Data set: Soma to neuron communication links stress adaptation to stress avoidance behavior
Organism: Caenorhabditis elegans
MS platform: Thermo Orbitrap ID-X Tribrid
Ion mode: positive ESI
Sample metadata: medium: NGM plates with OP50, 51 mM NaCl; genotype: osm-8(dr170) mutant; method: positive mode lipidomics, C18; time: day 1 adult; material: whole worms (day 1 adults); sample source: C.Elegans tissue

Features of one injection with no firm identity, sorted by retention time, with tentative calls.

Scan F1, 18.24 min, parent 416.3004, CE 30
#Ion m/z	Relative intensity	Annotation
74.0963	110	C4H12N+
88.1120	999	C5H14N+
102.1276	269	C6H16N+
119.0855	136	C9H11+
122.9238	96
Result: Best ion formula, uncertain: C22H42NO6+. This scan alone may not settle the call. The spectrum may be mixed.

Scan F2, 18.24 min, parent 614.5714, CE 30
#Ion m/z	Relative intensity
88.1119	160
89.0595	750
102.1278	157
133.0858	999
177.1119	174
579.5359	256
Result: Best ion formula, uncertain: C37H76NO5+. The spectrum may be mixed.

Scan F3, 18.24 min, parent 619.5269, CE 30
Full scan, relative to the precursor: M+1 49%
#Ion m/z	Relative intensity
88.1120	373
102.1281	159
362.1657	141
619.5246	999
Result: Composition C37H72NaO5+; not identified further. Another ion of the same compound would help confirm this.

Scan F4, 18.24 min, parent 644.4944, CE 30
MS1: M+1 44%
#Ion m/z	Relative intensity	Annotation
88.1120	670
89.0597	771	C4H9O2+
133.0854	999	C6H13O3+
264.9335	232
283.0347	216
310.1722	283
Result: Best ion formula, uncertain: C32H70NO11+.

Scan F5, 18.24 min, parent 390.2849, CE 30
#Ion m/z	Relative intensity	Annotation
57.0698	57	C4H9+
61.9889	33
71.0855	111	C5H11+
74.0962	64	C4H12N+
88.1118	296	C5H14N+
102.1273	45	C6H16N+
108.0011	31
123.0799	33
149.0231	999	C8H5O3+
167.0345	132	C8H7O4+
266.0195	31
370.0052	37
377.6982	33
379.7520	33
Result: Best ion formula, uncertain: C20H40NO6+. Another ion of the same compound would help confirm this. The spectrum may be mixed.

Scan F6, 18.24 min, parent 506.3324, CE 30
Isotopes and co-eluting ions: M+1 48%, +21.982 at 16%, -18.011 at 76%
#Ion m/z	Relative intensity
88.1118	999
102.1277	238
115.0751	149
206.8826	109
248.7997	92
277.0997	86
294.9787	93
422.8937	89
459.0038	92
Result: Formula candidates: C25H48NO9+, score 0.65. Assuming C25H48NO9+: assigned ions: 115.0751 C6H11O2+, 102.1277 C6H16N+, 88.1118 C5H14N+.

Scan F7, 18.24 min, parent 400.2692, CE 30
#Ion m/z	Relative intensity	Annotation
74.0968	148	C4H12N+
88.1119	999	C5H14N+
102.1277	491	C6H16N+
340.0299	116
Result: Best ion formula, uncertain: C21H38NO6+. Another ion of the same compound would help confirm this. The spectrum may be mixed.

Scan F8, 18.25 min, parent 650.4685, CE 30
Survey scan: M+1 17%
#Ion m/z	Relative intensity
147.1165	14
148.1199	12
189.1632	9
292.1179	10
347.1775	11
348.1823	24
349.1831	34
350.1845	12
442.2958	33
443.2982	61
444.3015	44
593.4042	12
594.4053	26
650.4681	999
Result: Neutral losses: C4H8 to 594.4053. Low-mass fragments fit 147.1165 C11H15+.

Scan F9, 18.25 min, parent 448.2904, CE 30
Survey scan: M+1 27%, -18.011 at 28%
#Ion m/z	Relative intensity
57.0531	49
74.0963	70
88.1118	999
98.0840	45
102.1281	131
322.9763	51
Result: Formula candidates: C22H42NO8+, score 0.38. Low-mass fragments fit 88.1118 C5H14N+, 74.0963 C4H12N+.

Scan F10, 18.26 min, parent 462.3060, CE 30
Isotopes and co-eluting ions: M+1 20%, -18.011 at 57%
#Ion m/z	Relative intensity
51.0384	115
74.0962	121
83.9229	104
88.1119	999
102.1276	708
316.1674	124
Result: Formula candidates: C23H44NO8+, score 0.71. Low-mass fragments fit 102.1276 C6H16N+, 88.1119 C5H14N+, 74.0962 C4H12N+.

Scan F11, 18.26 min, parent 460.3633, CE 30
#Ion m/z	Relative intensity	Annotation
59.0602	215
74.0963	227
88.1117	999
94.1251	155
102.1272	619
119.0856	194	C9H11+
159.0651	510	C7H11O4+
227.1959	170
330.6944	117
337.7495	122
383.3179	350
Result: Best ion formula, uncertain: C25H50NO6+. The spectrum may be mixed.

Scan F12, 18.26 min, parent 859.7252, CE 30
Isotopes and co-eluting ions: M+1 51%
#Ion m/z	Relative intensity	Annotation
184.0732	999	C5H15NO4P+
Result: A weak lead: SM 44:1;O3, C49H99N2O7P, [M+H]+.

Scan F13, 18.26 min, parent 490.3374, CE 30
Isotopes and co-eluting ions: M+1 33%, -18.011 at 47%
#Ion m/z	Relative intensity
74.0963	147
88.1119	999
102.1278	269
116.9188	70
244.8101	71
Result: Formula candidates: C25H48NO8+, score 0.78. Low-mass fragments fit 102.1278 C6H16N+, 88.1119 C5H14N+, 74.0963 C4H12N+.

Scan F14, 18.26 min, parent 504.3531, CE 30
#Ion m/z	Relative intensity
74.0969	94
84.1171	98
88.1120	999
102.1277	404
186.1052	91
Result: Low-mass fragments fit 102.1277 C6H16N+, 88.1120 C5H14N+. The spectrum may be mixed.

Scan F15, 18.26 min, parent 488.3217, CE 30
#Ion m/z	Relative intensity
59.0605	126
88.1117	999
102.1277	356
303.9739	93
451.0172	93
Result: Low-mass fragments fit 102.1277 C6H16N+, 88.1117 C5H14N+, 59.0605 C2H7N2+. The spectrum may be mixed.
